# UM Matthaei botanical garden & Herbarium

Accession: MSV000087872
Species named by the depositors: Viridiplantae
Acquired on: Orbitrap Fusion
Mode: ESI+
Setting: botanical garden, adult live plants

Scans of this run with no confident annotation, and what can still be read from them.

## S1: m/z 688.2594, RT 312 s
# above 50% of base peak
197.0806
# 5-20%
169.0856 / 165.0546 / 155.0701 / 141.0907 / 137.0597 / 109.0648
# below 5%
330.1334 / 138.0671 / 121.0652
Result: Ion formula probably C34H42NO14+. This scan alone may not settle the call.
Peak assignments: 109.0648: C7H9O+; 137.0597: C8H9O2+; 141.0907: C8H13O2+; 155.0701: C8H11O3+; 165.0546: C9H9O3+; 169.0856: C9H13O3+; 197.0806: C10H13O4+; 330.1334: C18H20NO5+

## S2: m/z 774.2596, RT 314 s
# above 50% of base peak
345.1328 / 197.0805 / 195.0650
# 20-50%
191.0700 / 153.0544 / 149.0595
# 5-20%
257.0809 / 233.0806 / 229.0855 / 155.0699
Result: Ion formula probably C37H44NO17+.
Peak assignments: 149.0595: C9H9O2+; 153.0544: C8H9O3+; 155.0699: C8H11O3+; 191.0700: C11H11O3+; 195.0650: C10H11O4+; 197.0805: C10H13O4+; 229.0855: C14H13O3+; 233.0806: C13H13O4+; 257.0809: C15H13O4+; 345.1328: C19H21O6+

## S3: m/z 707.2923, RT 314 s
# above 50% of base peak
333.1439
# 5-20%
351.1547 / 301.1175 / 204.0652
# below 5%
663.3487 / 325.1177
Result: Ion formula probably C36H43N4O11+. This scan alone may not settle the call.
Peak assignments: 204.0652: C11H10NO3+; 301.1175: C16H17N2O4+; 333.1439: C17H21N2O5+; 351.1547: C17H23N2O6+

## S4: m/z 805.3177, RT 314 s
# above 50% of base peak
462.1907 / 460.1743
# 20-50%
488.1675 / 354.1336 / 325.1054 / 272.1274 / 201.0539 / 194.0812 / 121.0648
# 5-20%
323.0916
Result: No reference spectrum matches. No confident formula. Small ions: 121.0648 C8H9O+.

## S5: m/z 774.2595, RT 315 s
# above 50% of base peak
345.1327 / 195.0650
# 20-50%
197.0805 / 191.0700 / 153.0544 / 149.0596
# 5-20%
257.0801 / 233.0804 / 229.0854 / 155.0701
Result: Ion formula probably C37H44NO17+.
Peak assignments: 149.0596: C9H9O2+; 153.0544: C8H9O3+; 155.0701: C8H11O3+; 191.0700: C11H11O3+; 195.0650: C10H11O4+; 197.0805: C10H13O4+; 229.0854: C14H13O3+; 233.0804: C13H13O4+; 257.0801: C15H13O4+; 345.1327: C19H21O6+

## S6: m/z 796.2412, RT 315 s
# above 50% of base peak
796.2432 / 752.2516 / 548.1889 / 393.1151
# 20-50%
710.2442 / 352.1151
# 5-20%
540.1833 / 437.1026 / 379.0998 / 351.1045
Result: Ion formula probably C37H43NNaO17+. Another ion of the same compound would help confirm this.
Peak assignments: 351.1045: C15H20NaO8+; 352.1151: C18H19NNaO5+; 379.0998: C16H20NaO9+; 393.1151: C17H22NaO9+; 437.1026: C27H17O6+; 540.1833: C26H31NNaO10+; 548.1889: C28H31NNaO9+; 752.2516: C36H43NNaO15+ loss of CO2; 796.2432: precursor

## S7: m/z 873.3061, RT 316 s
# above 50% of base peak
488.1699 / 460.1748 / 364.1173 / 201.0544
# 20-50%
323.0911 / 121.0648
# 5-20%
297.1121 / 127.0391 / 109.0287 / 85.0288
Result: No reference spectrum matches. No confident formula. Small ions: 127.0391 C6H7O3+, 121.0648 C8H9O+, 109.0287 C6H5O2+, 85.0288 C4H5O2+.

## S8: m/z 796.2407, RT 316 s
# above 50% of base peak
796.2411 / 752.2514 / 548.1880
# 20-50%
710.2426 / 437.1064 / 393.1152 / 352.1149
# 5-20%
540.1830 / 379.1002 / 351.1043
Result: Ion formula probably C37H43NNaO17+. Another ion of the same compound would help confirm this.
Peak assignments: 351.1043: C15H20NaO8+; 352.1149: C18H19NNaO5+; 379.1002: C16H20NaO9+; 393.1152: C17H22NaO9+; 540.1830: C26H31NNaO10+; 548.1880: C28H31NNaO9+; 710.2426: C34H41NNaO14+ loss of C3H2O3; 752.2514: C36H43NNaO15+ loss of CO2; 796.2411: precursor

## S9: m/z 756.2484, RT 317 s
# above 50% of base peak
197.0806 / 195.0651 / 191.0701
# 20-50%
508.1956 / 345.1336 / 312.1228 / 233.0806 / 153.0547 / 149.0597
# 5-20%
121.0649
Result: Ion formula probably C37H42NO16+. Another ion of the same compound would help confirm this.
Peak assignments: 121.0649: C8H9O+; 149.0597: C9H9O2+; 153.0547: C8H9O3+; 191.0701: C11H11O3+; 195.0651: C10H11O4+; 197.0806: C10H13O4+; 233.0806: C13H13O4+; 312.1228: C18H18NO4+; 345.1336: C19H21O6+; 508.1956: C28H30NO8+

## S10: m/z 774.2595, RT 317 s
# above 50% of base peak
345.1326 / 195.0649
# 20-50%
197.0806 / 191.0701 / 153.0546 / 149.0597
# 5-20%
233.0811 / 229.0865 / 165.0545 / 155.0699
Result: Ion formula probably C37H44NO17+.
Peak assignments: 149.0597: C9H9O2+; 153.0546: C8H9O3+; 155.0699: C8H11O3+; 165.0545: C9H9O3+; 191.0701: C11H11O3+; 195.0649: C10H11O4+; 197.0806: C10H13O4+; 229.0865: C14H13O3+; 233.0811: C13H13O4+; 345.1326: C19H21O6+

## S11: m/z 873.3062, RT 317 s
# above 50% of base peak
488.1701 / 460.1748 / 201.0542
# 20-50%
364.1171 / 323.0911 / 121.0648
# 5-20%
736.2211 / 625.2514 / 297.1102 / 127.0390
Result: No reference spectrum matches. No confident formula. Small ions: 127.0390 C6H7O3+, 121.0648 C8H9O+.

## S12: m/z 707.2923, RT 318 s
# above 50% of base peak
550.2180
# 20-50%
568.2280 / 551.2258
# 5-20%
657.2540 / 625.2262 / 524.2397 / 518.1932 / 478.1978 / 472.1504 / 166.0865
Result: Ion C36H43N4O11+, likely [M+H]+ of C36H42N4O11; structure open.
Peak assignments: 166.0865: C9H12NO2+; 472.1504: C26H22N3O6+; 478.1978: C26H28N3O6+; 518.1932: C28H28N3O7+; 524.2397: C28H34N3O7+; 550.2180: C29H32N3O8+; 568.2280: C29H34N3O9+; 657.2540: C35H37N4O9+ loss of CH6O2

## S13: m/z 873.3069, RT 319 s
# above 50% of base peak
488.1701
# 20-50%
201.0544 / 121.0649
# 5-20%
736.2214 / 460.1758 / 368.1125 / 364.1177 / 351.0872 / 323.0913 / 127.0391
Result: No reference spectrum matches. No confident formula. Small ions: 127.0391 C6H7O3+, 121.0649 C8H9O+.

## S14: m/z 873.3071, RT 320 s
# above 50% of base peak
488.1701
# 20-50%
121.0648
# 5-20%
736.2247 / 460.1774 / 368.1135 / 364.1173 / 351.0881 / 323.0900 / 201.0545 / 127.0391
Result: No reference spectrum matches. No confident formula. Small ions: 127.0391 C6H7O3+, 121.0648 C8H9O+.

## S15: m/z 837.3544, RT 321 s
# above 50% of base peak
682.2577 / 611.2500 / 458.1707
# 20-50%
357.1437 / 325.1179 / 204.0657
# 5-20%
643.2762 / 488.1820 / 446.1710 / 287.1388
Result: Ion formula probably C42H53N4O14+.
Peak assignments: 204.0657: C11H10NO3+; 287.1388: C16H19N2O3+; 325.1179: C18H17N2O4+; 357.1437: C19H21N2O5+; 446.1710: C25H24N3O5+; 458.1707: C26H24N3O5+; 488.1820: C27H26N3O6+

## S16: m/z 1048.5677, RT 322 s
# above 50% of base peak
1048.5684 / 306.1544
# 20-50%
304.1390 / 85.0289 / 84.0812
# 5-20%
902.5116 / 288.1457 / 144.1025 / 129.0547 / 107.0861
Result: Ion formula probably C51H86NO21+.
Peak assignments: 84.0812: C5H10N+; 85.0289: C4H5O2+; 107.0861: C8H11+; 129.0547: C6H9O3+; 144.1025: C7H14NO2+; 304.1390: C13H22NO7+; 306.1544: C13H24NO7+; 902.5116: C45H76NO17+; 1048.5684: precursor

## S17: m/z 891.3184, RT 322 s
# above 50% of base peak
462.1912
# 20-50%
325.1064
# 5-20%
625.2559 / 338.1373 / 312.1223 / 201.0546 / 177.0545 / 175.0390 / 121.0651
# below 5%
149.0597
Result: Ion formula probably C45H51N2O17+.
Peak assignments: 121.0651: C8H9O+; 149.0597: C9H9O2+; 175.0390: C10H7O3+; 177.0545: C10H9O3+; 201.0546: C12H9O3+; 312.1223: C18H18NO4+; 325.1064: C19H17O5+; 462.1912: C27H28NO6+; 625.2559: C36H37N2O8+

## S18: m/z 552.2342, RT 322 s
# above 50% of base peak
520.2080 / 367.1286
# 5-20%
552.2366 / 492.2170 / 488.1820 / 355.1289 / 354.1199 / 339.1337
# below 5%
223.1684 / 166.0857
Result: Ion C29H34N3O8+, likely [M+H]+ of C29H33N3O8; structure open. Class: Tetrapyrroles and derivatives.
Peak assignments: 339.1337: C19H19N2O4+; 355.1289: C19H19N2O5+; 367.1286: C20H19N2O5+; 488.1820: C27H26N3O6+ loss of C2H8O2; 520.2080: C28H30N3O7+ loss of CH4O; 552.2366: precursor

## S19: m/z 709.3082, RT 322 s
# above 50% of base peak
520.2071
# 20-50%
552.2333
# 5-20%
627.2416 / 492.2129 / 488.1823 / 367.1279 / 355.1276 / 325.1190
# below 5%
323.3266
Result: Ion formula probably C35H49O15+. This scan alone may not settle the call. Much of the strong signal is not assigned to this ion.

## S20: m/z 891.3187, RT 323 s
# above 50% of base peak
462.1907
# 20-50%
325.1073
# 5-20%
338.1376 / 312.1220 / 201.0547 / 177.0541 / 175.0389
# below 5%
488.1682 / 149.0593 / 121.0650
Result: Ion formula probably C45H51N2O17+.
Peak assignments: 121.0650: C8H9O+; 149.0593: C9H9O2+; 175.0389: C10H7O3+; 177.0541: C10H9O3+; 201.0547: C12H9O3+; 312.1220: C18H18NO4+; 325.1073: C19H17O5+; 338.1376: C20H20NO4+; 462.1907: C27H28NO6+

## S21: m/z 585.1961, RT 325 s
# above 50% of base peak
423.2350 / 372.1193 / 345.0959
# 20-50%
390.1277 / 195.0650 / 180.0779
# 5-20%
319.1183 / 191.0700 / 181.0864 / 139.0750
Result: Ion C30H33O12+, likely [M+H]+ of C30H32O12; structure open.
Peak assignments: 139.0750: C8H11O2+; 180.0779: C10H12O3+•; 181.0864: C10H13O3+; 191.0700: C11H11O3+; 195.0650: C10H11O4+; 319.1183: C17H19O6+; 345.0959: C18H17O7+; 372.1193: C20H20O7+•

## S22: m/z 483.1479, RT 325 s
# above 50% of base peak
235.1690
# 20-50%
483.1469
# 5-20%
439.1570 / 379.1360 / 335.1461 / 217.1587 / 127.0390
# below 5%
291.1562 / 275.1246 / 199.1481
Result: Ion formula probably C20H28NaO12+.
Peak assignments: 127.0390: C6H7O3+; 199.1481: C15H19+; 217.1587: C15H21O+; 235.1690: C15H23O2+; 335.1461: C16H24NaO6+; 379.1360: C17H24NaO8+; 439.1570: C19H28NaO10+ loss of CO2; 483.1469: precursor

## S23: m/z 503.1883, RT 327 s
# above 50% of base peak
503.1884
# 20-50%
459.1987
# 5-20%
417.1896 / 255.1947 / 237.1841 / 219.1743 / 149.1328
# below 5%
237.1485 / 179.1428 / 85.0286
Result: Ion C24H32NaO10+, likely [M+Na]+ of C24H32O10; structure open.
Peak assignments: 85.0286: C4H5O2+; 149.1328: C11H17+; 179.1428: C12H19O+; 219.1743: C15H23O+; 237.1485: C14H21O3+; 237.1841: C15H25O2+; 255.1947: C15H27O3+; 459.1987: C23H32NaO8+ loss of CO2; 503.1884: precursor

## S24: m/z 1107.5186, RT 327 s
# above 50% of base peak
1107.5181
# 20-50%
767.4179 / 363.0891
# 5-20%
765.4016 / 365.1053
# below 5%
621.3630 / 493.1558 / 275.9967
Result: [M+Na]+ of C50H84O25; a weak lead is Capsianoside ii, C=CC(C)(CCC=C(C)CCC=C(C)CCC=C(C)COC1OC(C)C(O)C(OC2OC(COC3OC(C)C(O)C(O)C3O)C(O)C(O)C2O)C1O)OC1OC(CO)C(O)C(O)C1OC1OC(CO)C(O)C(O)C1O or something close to it.
Peak assignments: 363.0891: C12H20NaO11+; 365.1053: C12H22NaO11+; 765.4016: C38H62NaO14+; 767.4179: C38H64NaO14+; 1107.5181: precursor
Structure candidates for C50H84O25 [M+Na]+, most likely first: Capsianoside ii, C=CC(C)(CCC=C(C)CCC=C(C)CCC=C(C)COC1OC(C)C(O)C(OC2OC(COC3OC(C)C(O)C(O)C3O)C(O)C(O)C2O)C1O)OC1OC(CO)C(O)C(O)C1OC1OC(CO)C(O)C(O)C1O: 0.62; C=CC(C)(CCC=C(C)CCC=C(C)CCC=C(C)COC1OC(COC2OC(C)C(O)C(O)C2O)C(OC2OC(C)C(O)C(O)C2O)C(O)C1O)OC1OC(CO)C(O)C(O)C1OC1OC(CO)C(O)C(O)C1O: 0.12; C=CC(C)(CCC=C(C)CCC=C(C)CCC=C(C)COC1OC(COC2OC(C)C(O)C(O)C2O)C(OC2OC(C)C(O)C(O)C2O)C(O)C1O)OC1OC(CO)C(OC2OC(CO)C(O)C(O)C2O)C(O)C1O: 0.09; C=CC(C)(CCC=C(CC)CCC=C(C)CCC=C(C)OC1OC(COC2OC(C)C(O)C(O)C2O)C(OC2OC(C)C(O)C(O)C2O)C(O)C1O)OC1OC(CO)C(OC2OC(CO)C(O)C(O)C2O)C(O)C1O: 0.04; not listed: 0.13

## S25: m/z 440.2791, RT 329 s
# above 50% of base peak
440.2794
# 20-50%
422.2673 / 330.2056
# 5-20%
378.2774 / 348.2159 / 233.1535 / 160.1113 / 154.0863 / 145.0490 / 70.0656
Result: Ion formula probably C27H38NO4+.
Peak assignments: 70.0656: C4H8N+; 145.0490: C6H9O4+; 154.0863: C8H12NO2+; 160.1113: C11H14N+; 233.1535: C15H21O2+; 330.2056: C20H28NO3+; 348.2159: C20H30NO4+ loss of C7H8; 440.2794: precursor

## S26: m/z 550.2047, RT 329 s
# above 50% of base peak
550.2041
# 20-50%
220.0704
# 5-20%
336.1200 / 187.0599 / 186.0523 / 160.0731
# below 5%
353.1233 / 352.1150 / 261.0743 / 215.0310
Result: Ion C28H33NNaO9+, likely [M+Na]+ of C28H33NO9; structure open.
Peak assignments: 160.0731: C8H11NNaO+; 186.0523: C9H9NNaO2+; 187.0599: C8H11O5+; 215.0310: C10H8NaO4+; 220.0704: C10H13NaO4+•; 336.1200: C18H19NNaO4+; 352.1150: C18H19NNaO5+; 353.1233: C17H21O8+; 550.2041: precursor

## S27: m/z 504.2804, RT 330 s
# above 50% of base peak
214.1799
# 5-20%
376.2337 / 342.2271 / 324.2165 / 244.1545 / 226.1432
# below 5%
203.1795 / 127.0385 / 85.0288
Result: Ion formula probably C24H42NO10+.
Peak assignments: 203.1795: C15H23+; 214.1799: C12H24NO2+; 226.1432: C12H20NO3+; 244.1545: C12H22NO4+; 324.2165: C18H30NO4+; 342.2271: C18H32NO5+; 376.2337: C18H34NO7+

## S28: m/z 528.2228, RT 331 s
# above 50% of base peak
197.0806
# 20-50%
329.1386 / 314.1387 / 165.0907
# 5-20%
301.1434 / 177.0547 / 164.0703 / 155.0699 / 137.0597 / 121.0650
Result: Ion C28H34NO9+, likely [M+H]+ of C28H33NO9; structure open. Another ion of the same compound would help confirm this.
Peak assignments: 121.0650: C8H9O+; 137.0597: C8H9O2+; 155.0699: C8H11O3+; 164.0703: C9H10NO2+; 165.0907: C10H13O2+; 177.0547: C10H9O3+; 197.0806: C10H13O4+; 301.1434: C18H21O4+; 314.1387: C18H20NO4+; 329.1386: C19H21O5+

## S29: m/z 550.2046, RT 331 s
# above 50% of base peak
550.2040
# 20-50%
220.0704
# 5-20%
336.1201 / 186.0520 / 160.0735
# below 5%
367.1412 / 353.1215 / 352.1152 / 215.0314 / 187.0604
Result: Ion C28H33NNaO9+, likely [M+Na]+ of C28H33NO9; structure open.
Peak assignments: 160.0735: C8H11NNaO+; 186.0520: C9H9NNaO2+; 187.0604: C8H11O5+; 215.0314: C10H8NaO4+; 220.0704: C10H13NaO4+•; 336.1201: C18H19NNaO4+; 352.1152: C18H19NNaO5+; 353.1215: C15H22NaO8+; 367.1412: C21H21NO5+•; 550.2040: precursor

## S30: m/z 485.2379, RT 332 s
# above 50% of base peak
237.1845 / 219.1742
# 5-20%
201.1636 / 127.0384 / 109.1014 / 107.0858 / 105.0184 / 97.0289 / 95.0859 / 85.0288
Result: Ion C24H37O10+, likely [M+H]+ of C24H36O10; structure open.
Peak assignments: 85.0288: C4H5O2+; 95.0859: C7H11+; 97.0289: C5H5O2+; 105.0184: C3H5O4+; 107.0858: C8H11+; 109.1014: C8H13+; 127.0384: C6H7O3+; 201.1636: C15H21+; 219.1742: C15H23O+; 237.1845: C15H25O2+

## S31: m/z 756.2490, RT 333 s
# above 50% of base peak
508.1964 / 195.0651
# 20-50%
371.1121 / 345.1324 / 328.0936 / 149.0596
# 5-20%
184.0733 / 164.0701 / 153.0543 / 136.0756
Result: Ion C37H42NO16+, likely [M+H]+ of C37H41NO16; structure open.
Peak assignments: 136.0756: C8H10NO+; 149.0596: C9H9O2+; 153.0543: C8H9O3+; 164.0701: C9H10NO2+; 184.0733: C9H12O4+•; 195.0651: C10H11O4+; 328.0936: C18H16O6+•; 345.1324: C19H21O6+; 371.1121: C20H19O7+; 508.1964: C28H30NO8+

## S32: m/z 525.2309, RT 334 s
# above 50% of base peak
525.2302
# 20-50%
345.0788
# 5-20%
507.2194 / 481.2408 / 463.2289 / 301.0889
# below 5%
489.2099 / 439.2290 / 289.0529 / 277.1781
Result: Ion C24H38NaO11+, likely [M+Na]+ of C24H38O11; structure open. This scan alone may not settle the call.
Peak assignments: 289.0529: C9H14NaO9+; 301.0889: C11H18NaO8+; 345.0788: C12H18NaO10+; 439.2290: C21H36NaO8+ loss of C3H2O3; 463.2289: C23H36NaO8+ loss of CH2O3; 481.2408: C23H38NaO9+ loss of CO2; 507.2194: C24H36NaO10+ loss of H2O; 525.2302: precursor

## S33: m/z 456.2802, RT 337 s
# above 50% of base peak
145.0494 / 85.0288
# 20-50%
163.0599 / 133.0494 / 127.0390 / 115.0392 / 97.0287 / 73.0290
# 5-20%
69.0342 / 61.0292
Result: [M+NH4]+ of C20H38O10; a weak lead is CCCCCCCCOC1OC(COC2OC(C)C(O)C(O)C2O)C(O)C(O)C1O or something close to it. Class: Fatty Acyls.
Peak assignments: 61.0292: C2H5O2+; 69.0342: C4H5O+; 73.0290: C3H5O2+; 85.0288: C4H5O2+; 97.0287: C5H5O2+; 115.0392: C5H7O3+; 127.0390: C6H7O3+; 133.0494: C5H9O4+; 145.0494: C6H9O4+; 163.0599: C6H11O5+

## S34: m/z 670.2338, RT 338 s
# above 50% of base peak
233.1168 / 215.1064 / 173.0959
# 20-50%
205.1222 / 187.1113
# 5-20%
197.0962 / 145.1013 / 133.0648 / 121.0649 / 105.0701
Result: Ion formula probably C30H40NO16+.
Peak assignments: 105.0701: C8H9+; 121.0649: C8H9O+; 133.0648: C9H9O+; 145.1013: C11H13+; 173.0959: C12H13O+; 187.1113: C13H15O+; 197.0962: C14H13O+; 205.1222: C13H17O2+; 215.1064: C14H15O2+; 233.1168: C14H17O3+
